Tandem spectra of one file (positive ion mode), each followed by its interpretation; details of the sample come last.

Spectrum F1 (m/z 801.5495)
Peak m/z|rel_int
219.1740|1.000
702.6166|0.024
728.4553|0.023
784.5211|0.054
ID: [M+NH4]+ of C48H69N3O6; best candidate, uncertain: Irganox 3114, CC(C)(C)c1cc(Cn2c(=O)n(Cc3cc(C(C)(C)C)c(O)c(C(C)(C)C)c3)c(=O)n(Cc3cc(C(C)(C)C)c(O)c(C(C)(C)C)c3)c2=O)cc(C(C)(C)C)c1O. Class: Benzene and substituted derivatives. Retention 570 s.
Candidates for C48H69N3O6 [M+NH4]+, with the chance of each: Irganox 3114, CC(C)(C)c1cc(Cn2c(=O)n(Cc3cc(C(C)(C)C)c(O)c(C(C)(C)C)c3)c(=O)n(Cc3cc(C(C)(C)C)c(O)c(C(C)(C)C)c3)c2=O)cc(C(C)(C)C)c1O 0.64 | not listed 0.36

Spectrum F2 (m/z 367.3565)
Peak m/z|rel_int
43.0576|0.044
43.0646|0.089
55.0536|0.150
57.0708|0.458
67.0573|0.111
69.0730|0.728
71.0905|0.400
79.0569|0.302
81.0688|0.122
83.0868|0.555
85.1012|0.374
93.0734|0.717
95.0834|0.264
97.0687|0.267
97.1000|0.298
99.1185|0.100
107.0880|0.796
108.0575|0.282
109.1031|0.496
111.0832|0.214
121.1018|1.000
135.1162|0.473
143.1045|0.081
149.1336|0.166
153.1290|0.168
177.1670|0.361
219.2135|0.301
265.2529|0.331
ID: Composition C24H47O2+; not identified further. This ion alone may not settle the call. Much of the strong signal is not assigned to this ion. Retention 570 s.

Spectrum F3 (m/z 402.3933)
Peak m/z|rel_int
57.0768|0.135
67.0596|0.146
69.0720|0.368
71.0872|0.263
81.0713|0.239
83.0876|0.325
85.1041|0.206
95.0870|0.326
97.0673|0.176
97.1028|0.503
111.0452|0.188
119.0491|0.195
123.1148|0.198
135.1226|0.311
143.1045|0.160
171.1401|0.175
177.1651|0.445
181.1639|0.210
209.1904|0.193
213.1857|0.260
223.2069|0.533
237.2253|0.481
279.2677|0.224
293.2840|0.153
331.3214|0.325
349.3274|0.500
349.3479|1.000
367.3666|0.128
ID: Ion formula probably C24H52NO3+. This ion alone may not settle the call. Much of the strong signal is not assigned to this ion. Retention 570 s.

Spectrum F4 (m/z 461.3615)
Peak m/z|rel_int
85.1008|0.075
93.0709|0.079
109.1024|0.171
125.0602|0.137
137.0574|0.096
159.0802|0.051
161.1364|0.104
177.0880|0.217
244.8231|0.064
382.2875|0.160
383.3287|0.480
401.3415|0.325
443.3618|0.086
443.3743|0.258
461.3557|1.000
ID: Mass differences fit C2H4O2 to 401.3415. Fragments with one fitting formula: 109.1024 C8H13+, 93.0709 C7H9+, 85.1008 C6H13+. No formula scored well. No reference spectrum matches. Retention 571 s.

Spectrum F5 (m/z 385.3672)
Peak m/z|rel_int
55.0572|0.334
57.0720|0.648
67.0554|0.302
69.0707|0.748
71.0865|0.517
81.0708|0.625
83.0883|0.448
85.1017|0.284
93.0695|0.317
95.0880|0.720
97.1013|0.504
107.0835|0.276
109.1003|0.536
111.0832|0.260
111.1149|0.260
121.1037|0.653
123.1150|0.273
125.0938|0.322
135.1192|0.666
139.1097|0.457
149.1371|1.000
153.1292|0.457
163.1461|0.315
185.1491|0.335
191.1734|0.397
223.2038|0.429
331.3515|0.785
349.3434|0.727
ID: Mass differences fit 2 H2O to 349.3434. Composition C24H49O3+; not identified further. A better scan would help confirm this. Much of the strong signal is not assigned to this ion. Retention 571 s.

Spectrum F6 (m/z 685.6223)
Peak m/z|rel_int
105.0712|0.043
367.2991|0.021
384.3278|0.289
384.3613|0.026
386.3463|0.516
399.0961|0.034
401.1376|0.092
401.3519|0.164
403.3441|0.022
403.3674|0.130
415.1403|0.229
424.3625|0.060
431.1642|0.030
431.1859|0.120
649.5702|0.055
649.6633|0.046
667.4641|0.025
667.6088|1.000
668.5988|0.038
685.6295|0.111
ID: Mass differences fit H2O to 667.6088. C44H81N2O3+; most likely C44H80N2O3 as [M+H]+. No structure assigned. Class: Fatty Acyls. Retention 572 s.
Candidates for C44H80N2O3 [M+H]+, with the chance of each: CCCCCCCCCCCCCCCCCC(=O)NCc1cccc(CNC(=O)CCCCCCCCCCC(O)CCCCCC)c1 0.22 | CCCCCCCCCCCCCCCCCC(=O)NCc1cccc(CNC(=O)CCCCCCCCCCCCCCCCCO)c1 (in silico) 0.03 | not listed 0.75

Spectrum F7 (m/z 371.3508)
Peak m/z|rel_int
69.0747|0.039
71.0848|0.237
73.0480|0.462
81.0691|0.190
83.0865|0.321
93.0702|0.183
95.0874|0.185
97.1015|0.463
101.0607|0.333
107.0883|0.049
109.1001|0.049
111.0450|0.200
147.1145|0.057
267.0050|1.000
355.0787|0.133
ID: Ion formula probably C23H47O3+. A better scan would help confirm this. Retention 572 s.

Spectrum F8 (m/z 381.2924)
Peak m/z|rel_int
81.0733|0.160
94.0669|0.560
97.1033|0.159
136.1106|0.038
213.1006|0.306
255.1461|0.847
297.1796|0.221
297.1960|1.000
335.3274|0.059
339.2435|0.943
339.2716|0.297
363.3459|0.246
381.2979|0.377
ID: Mass differences fit C3H6 to 339.2435. Candidate ion formulas, none certain: C25H37N2O+ (score 0.11, explains 52%). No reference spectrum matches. Retention 572 s.

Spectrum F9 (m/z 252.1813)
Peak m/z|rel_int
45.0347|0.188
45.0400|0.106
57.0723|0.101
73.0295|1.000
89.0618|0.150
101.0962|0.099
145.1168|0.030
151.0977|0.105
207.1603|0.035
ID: [M+NH4]+ of C11H22O5; best candidate, uncertain: 2-[2-(2-butoxyethoxy)ethoxy]ethyl formate, CCCCOCCOCCOCCOC=O. Class: Carboxylic acids and derivatives. Retention 573 s.
Candidates for C11H22O5 [M+NH4]+, with the chance of each: 2-[2-(2-butoxyethoxy)ethoxy]ethyl formate, CCCCOCCOCCOCCOC=O 0.60 | not listed 0.40

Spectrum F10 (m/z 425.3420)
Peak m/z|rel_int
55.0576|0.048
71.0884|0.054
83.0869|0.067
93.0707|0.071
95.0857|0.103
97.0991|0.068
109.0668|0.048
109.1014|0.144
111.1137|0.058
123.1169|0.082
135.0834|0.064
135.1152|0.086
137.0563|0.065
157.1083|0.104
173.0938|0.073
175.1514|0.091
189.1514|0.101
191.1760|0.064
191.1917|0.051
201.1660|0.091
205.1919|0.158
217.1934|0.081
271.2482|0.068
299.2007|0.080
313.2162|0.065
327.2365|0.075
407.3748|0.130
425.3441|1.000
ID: Fragment formulas: 135.1152 C10H15+, 109.1014 C8H13+, 95.0857 C7H11+. Ion formula probably C29H45O2+. Retention 573 s.

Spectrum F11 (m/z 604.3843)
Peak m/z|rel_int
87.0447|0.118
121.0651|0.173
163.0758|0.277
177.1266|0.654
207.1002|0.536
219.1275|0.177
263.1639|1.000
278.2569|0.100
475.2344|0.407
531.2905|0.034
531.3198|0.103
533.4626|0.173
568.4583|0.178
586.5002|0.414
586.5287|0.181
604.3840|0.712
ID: Assigned ions: 263.1639 C16H23O3+, 207.1002 C12H15O3+, 177.1266 C12H17O+. [M+NH4]+ of C34H50O8; best candidate, uncertain: Cc1cc(CCC(=O)OCCOCCOCCOC(=O)CCc2cc(C)c(O)c(C(C)(C)C)c2)cc(C(C)(C)C)c1O. Class: Benzene and substituted derivatives. Retention 573 s.
Candidates for C34H50O8 [M+NH4]+, with the chance of each: Cc1cc(CCC(=O)OCCOCCOCCOC(=O)CCc2cc(C)c(O)c(C(C)(C)C)c2)cc(C(C)(C)C)c1O 0.53 | Cc1cc(O)c(C(C)(C)C)cc1CCC(=O)OCCOCCOCCOC(=O)CCc1cc(C(C)(C)C)c(O)cc1C 0.05 | not listed 0.42

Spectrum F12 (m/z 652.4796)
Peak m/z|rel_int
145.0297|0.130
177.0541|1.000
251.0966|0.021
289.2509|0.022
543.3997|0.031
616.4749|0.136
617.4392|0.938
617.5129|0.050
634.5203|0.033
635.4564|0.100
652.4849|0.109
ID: Mass differences fit H2O + NH3 to 617.4392. Fragment formulas: 617.4392 C37H61O7+, 177.0541 C10H9O3+, 145.0297 C9H5O2+. [M+NH4]+ of C37H62O8; a weak lead is COc1cc(C=CC(=O)OCCCCCCCCCCCCCCCCCCCCCCCC(=O)OCC(O)CO)ccc1O or something close to it. Class: Cinnamic acids and derivatives. Retention 573 s.
Candidates for C37H62O8 [M+NH4]+, with the chance of each: COc1cc(C=CC(=O)OCCCCCCCCCCCCCCCCCCCCCCCC(=O)OCC(O)CO)ccc1O 0.23 | COc1cc(C=CC(=O)OCC(O)COC(=O)CCCCCCCCCCCCCCCCCCCCCCCO)ccc1O (in silico) 0.07 | not listed 0.70

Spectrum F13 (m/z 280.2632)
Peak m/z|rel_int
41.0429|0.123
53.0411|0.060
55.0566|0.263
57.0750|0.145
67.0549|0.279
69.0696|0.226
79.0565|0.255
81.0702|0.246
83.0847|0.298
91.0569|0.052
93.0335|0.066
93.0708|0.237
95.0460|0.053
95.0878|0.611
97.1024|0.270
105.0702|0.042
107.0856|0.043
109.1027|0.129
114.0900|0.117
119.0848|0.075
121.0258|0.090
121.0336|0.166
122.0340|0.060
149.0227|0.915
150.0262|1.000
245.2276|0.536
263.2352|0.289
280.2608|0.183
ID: Mass differences fit NH3 to 263.2352, H2O + NH3 to 245.2276. Peaks explained: 263.2352 C18H31O+, 245.2276 C18H29+, 83.0847 C6H11+. Composition C18H34NO+; not identified further. Much of the strong signal is not assigned to this ion. Retention 574 s.

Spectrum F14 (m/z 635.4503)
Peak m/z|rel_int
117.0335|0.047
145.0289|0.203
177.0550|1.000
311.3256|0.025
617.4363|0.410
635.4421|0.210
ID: Mass differences fit H2O to 617.4363. Fragments: 617.4363 C37H61O7+, 177.0550 C10H9O3+, 145.0289 C9H5O2+, 117.0335 C8H5O+. [M+H]+ of C37H62O8; a weak lead is COc1cc(C=CC(=O)OCCCCCCCCCCCCCCCCCCCCCCCC(=O)OCC(O)CO)ccc1O or something close to it. Class: Cinnamic acids and derivatives. Retention 574 s.
Candidates for C37H62O8 [M+H]+, with the chance of each: COc1cc(C=CC(=O)OCCCCCCCCCCCCCCCCCCCCCCCC(=O)OCC(O)CO)ccc1O 0.36 | COc1cc(C=CC(=O)OCC(O)COC(=O)CCCCCCCCCCCCCCCCCCCCCCCO)ccc1O (in silico) 0.04 | not listed 0.60

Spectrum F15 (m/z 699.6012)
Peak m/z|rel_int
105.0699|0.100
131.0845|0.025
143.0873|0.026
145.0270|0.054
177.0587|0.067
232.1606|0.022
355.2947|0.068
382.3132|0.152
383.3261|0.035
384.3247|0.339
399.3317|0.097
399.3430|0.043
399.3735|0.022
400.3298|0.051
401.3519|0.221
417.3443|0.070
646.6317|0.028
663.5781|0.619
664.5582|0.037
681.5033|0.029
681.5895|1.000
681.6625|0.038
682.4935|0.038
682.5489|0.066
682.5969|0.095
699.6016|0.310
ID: Mass differences fit H2O to 681.5895, 2 H2O to 663.5781. Fragments with one fitting formula: 105.0699 C8H9+. Candidate ion formulas, none certain: C44H79N2O4+ (score 0.14, explains 88%). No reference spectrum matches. Retention 574 s.

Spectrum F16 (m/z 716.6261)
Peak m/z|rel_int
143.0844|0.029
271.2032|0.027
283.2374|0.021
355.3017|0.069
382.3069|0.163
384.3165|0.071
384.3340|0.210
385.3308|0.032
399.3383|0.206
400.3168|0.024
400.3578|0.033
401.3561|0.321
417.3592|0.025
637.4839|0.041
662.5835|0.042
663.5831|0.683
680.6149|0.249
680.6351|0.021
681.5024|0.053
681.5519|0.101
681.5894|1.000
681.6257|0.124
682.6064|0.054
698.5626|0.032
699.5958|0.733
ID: Mass differences fit NH3 to 699.5958, H2O + NH3 to 681.5894. Candidate ion formulas, none certain: C44H82N3O4+ (score 0.16, explains 84%). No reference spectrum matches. Retention 574 s.

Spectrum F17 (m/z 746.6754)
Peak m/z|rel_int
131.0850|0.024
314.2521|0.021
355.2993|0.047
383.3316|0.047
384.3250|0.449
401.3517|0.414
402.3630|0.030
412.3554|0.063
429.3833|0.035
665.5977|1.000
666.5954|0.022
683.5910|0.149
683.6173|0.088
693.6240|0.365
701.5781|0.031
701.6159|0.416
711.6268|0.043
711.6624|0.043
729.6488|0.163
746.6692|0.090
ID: Mass differences fit NH3 to 729.6488, C2H7N to 701.6159. Ion formula probably C46H88N3O4+. This ion alone may not settle the call. Retention 574 s.

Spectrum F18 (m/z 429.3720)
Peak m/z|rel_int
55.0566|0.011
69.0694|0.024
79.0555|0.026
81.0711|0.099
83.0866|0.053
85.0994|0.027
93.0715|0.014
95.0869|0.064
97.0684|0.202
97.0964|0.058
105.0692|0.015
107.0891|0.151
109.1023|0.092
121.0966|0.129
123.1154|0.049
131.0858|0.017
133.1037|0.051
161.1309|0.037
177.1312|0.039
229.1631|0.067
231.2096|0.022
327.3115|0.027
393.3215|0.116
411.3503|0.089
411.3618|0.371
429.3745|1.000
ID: Mass differences fit H2O to 411.3618. Main product ions: 411.3618 C29H47O+, 109.1023 C8H13+, 95.0869 C7H11+, 81.0711 C6H9+. Composition C29H49O2+; not identified further. Retention 575 s.

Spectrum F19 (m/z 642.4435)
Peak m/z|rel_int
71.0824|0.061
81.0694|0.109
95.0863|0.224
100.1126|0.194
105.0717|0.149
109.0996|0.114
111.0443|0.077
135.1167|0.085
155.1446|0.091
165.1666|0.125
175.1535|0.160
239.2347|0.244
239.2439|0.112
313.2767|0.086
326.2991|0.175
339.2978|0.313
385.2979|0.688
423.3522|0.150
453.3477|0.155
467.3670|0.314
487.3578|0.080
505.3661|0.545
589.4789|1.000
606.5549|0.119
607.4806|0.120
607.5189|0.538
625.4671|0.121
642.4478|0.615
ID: Fragments with one fitting formula: 100.1126 C6H14N+, 95.0863 C7H11+. No formula scored well. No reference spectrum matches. Retention 575 s.

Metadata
Source given for the study: unidentified soil organisms
Mass spectrometer: TripleTOF 5600
Material: soil
Method: positive mode, TripleTOF 5600
Dataset: Nitrogen deposition soil samples
